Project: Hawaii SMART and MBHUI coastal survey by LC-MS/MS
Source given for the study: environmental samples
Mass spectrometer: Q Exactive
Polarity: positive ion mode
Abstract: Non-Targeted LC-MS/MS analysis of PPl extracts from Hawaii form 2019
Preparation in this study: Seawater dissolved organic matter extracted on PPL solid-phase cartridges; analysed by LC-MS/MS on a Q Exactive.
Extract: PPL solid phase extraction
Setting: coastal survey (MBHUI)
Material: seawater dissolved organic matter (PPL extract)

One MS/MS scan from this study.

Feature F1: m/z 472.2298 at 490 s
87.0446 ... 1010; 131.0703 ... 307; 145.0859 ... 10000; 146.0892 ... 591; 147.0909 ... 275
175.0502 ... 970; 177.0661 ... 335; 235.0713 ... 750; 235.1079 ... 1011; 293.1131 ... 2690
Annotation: Small ions: 145.0859 C7H13O3+, 87.0446 C4H7O2+.
